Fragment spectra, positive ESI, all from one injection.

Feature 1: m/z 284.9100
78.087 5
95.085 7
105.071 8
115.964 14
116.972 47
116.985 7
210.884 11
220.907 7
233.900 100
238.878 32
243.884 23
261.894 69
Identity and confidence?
Reads as inorganic or metal-containing ion. (p = 0.80). Eluted at 7.5 min.

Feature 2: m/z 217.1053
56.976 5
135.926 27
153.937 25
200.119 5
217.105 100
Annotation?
Reads as inorganic or metal-containing ion. A better scan would help confirm this. (p = 0.78). Eluted at 7.6 min.

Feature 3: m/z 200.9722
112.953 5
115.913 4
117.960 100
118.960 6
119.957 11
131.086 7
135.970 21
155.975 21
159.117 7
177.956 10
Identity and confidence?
Reads as inorganic or metal-containing ion. (p = 0.80). Eluted at 7.6 min.

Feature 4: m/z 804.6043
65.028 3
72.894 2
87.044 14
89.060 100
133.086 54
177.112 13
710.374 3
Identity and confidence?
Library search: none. No confident formula. Low-mass fragments fit 133.086 C6H13O3+, 89.060 C4H9O2+, 87.044 C4H7O2+. Eluted at 7.6 min.

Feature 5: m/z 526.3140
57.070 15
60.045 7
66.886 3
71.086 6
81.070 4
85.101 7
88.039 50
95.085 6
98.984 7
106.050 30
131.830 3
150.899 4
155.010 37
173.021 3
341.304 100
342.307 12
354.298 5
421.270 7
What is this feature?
Assigned ions: 341.304 C21H41O3+, 155.010 C3H8O5P+, 106.050 C3H8NO3+, 88.039 C3H6NO2+. Tentatively the lipid LPS 18:0 (C24H48NO9P, [M+H]+). (p = 0.68). Eluted at 7.6 min.

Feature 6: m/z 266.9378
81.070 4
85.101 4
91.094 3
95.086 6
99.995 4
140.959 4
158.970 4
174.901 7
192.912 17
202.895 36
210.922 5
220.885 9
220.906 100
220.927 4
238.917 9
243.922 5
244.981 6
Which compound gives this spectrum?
Reads as inorganic or metal-containing ion. (p = 0.80). Eluted at 7.6 min.

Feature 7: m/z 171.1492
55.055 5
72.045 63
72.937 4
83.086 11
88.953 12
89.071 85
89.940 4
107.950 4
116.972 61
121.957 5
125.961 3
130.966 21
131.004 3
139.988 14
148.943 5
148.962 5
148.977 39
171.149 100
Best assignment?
Likely formula C9H18N2O ([M+H]+, ion C9H19N2O+). A better scan would help confirm this. (p = 0.91). Eluted at 7.6 min.
Possible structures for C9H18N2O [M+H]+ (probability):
3-Cyclohexyl-1,1-dimethylurea, CN(C)C(=O)NC1CCCCC1 42%
other 58%

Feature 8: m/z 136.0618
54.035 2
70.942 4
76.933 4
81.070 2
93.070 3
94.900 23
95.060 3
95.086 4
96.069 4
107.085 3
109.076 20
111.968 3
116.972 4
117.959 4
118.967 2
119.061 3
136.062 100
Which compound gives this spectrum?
Best ion formula, uncertain: C5H6N5+. This spectrum alone may not be enough to confirm it. Eluted at 7.6 min.

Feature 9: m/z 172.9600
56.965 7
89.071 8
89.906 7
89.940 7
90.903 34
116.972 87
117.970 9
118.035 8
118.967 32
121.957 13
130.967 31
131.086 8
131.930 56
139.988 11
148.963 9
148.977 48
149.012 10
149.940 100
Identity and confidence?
Reads as inorganic or metal-containing ion. (p = 0.80). Eluted at 7.6 min.

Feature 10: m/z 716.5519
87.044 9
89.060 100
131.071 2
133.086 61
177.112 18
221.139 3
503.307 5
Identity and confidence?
Peaks explained: 177.112 C8H17O4+, 133.086 C6H13O3+, 89.060 C4H9O2+, 87.044 C4H7O2+. Likely formula C36H74O12 ([M+NH4]+, ion C36H78NO12+). (p = 0.77). Eluted at 7.6 min.
Possible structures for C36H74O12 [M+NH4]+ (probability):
CCCCCCCCCCCCCCOCCOCCOCCOCCOCCOCCOCCOCCOCCOCCOCCO 46%
other 54%

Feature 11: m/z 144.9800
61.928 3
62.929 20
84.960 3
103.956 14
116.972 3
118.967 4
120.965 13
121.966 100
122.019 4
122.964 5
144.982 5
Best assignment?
Reads as inorganic or metal-containing ion. (p = 0.80). Eluted at 7.6 min.

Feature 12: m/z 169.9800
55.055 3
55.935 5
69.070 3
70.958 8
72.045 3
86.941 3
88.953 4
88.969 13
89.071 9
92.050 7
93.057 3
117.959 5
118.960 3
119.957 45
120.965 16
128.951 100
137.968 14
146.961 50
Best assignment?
Reads as inorganic or metal-containing ion. (p = 0.80). Eluted at 7.7 min.

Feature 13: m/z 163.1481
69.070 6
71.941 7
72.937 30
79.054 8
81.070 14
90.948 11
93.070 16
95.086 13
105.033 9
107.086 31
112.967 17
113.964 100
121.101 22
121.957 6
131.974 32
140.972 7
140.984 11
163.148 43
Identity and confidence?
Composition C12H19+; not identified further. A better scan would help confirm this. Much of the strong signal is not assigned to this ion. Eluted at 7.7 min.

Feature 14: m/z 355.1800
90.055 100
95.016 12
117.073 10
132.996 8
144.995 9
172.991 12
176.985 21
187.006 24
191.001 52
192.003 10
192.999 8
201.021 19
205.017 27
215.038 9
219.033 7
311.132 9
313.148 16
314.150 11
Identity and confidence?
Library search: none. No confident formula. Low-mass fragments fit 90.055 C3H8NO2+. Eluted at 7.7 min.

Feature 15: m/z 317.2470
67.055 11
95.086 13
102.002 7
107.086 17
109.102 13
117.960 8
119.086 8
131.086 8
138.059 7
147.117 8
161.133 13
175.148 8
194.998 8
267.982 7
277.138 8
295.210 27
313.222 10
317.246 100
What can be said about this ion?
Assigned ions: 161.133 C12H17+, 107.086 C8H11+. Best ion formula, uncertain: C21H33O2+. (p = 0.76). Eluted at 7.7 min.
Possible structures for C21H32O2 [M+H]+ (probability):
CC12CCCCC1CCC1C2=CCC2(C)C1CCC21OCCO1 10%
Clathric Acid, C=C1CCC2C(C)(C=CC=C(C)C)CCCC2(C)C1CC(=O)O 6%
Methyl isopimarate, C=CC1(C)CCC2C(=CCC3C(C)(C(=O)OC)CCCC23C)C1 4%
other 80%

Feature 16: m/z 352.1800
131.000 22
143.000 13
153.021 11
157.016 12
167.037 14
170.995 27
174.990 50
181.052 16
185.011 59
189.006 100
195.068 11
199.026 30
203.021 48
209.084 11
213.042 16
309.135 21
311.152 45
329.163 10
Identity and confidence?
Reads as metal adduct ion. (p = 0.76). Eluted at 7.7 min.

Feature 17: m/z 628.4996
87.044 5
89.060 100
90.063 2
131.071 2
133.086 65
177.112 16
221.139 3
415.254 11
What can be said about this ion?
Main product ions: 415.254 C18H39O10+, 177.112 C8H17O4+, 133.086 C6H13O3+, 89.060 C4H9O2+, 87.044 C4H7O2+. [M+NH4]+ of C32H66O10; a weak lead is CCCCCCCCCCCCCCOCCOCCOCCOCCOCCOCCOCCOCCOCCO or something close to it. Class: Organooxygen compounds. (p = 0.66). Eluted at 7.7 min.
Possible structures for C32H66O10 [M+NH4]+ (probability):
CCCCCCCCCCCCCCOCCOCCOCCOCCOCCOCCOCCOCCOCCO 66%
other 34%

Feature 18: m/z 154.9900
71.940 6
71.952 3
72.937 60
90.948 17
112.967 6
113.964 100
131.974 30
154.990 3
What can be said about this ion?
Reads as inorganic or metal-containing ion. (p = 0.80). Eluted at 7.7 min.

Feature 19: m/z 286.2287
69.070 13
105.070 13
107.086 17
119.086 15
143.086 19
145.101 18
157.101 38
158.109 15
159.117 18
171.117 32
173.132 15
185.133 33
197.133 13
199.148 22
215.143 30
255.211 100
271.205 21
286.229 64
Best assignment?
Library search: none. No confident formula. Low-mass fragments fit 171.117 C13H15+, 157.101 C12H13+, 143.086 C11H11+. Eluted at 7.7 min.

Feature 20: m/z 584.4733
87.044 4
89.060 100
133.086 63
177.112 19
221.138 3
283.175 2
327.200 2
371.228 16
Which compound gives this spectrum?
Peaks explained: 133.086 C6H13O3+, 89.060 C4H9O2+. [M+NH4]+ of C30H62O9; a weak lead is CCCCCCCCCCCCCCOCCOCCOCCOCCOCCOCCOCCOCCO or something close to it. Class: Organooxygen compounds. (p = 0.60). Eluted at 7.7 min.
Possible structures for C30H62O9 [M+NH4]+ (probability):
CCCCCCCCCCCCCCOCCOCCOCCOCCOCCOCCOCCOCCO 60%
other 40%

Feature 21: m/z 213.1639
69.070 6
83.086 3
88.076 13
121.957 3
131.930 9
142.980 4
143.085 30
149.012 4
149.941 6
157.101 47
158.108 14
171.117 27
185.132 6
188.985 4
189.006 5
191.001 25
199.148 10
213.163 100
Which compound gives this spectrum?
Assigned ions: 157.101 C12H13+, 143.085 C11H11+. Best ion formula, uncertain: C16H21+. (p = 0.80). Eluted at 7.7 min.

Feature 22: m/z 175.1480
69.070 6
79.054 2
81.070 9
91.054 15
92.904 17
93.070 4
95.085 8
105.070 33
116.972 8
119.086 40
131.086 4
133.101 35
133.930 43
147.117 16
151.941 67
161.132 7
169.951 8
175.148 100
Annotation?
Fragments: 133.101 C10H13+, 119.086 C9H11+. Composition C13H19+; not identified further. (p = 1.00). Eluted at 7.7 min.

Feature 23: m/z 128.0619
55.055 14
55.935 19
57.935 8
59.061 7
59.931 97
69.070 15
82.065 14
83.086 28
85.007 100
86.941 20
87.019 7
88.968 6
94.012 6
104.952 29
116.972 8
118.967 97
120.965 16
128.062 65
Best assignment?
Reads as inorganic or metal-containing ion. A better scan would help confirm this. (p = 0.78). Eluted at 7.7 min.

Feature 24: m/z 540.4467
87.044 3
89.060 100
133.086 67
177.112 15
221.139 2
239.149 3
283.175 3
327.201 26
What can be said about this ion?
[M+NH4]+ of C28H58O8; a weak lead is CCCCCCCCCCCCCCOCCOCCOCCOCCOCCOCCOCCO or something close to it. (p = 0.61). Eluted at 7.7 min.
Possible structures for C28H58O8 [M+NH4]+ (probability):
CCCCCCCCCCCCCCOCCOCCOCCOCCOCCOCCOCCO 61%
other 39%

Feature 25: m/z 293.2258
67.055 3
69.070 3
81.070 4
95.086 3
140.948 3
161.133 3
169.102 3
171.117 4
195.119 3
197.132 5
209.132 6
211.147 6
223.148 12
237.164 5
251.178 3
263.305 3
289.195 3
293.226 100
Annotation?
Fragment formulas: 223.148 C17H19+, 209.132 C16H17+. Best ion formula, uncertain: C22H29+. (p = 0.76). Eluted at 7.7 min.

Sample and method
Species: Mus musculus
MS platform: Q Exactive
Study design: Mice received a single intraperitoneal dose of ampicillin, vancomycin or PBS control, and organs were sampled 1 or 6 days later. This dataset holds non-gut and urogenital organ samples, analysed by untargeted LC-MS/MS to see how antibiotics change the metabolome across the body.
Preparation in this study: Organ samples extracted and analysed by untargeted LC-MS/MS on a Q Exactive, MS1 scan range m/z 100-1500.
Sex: female
Material: liver
Study: ABX 3D Mouse Plates 22-28
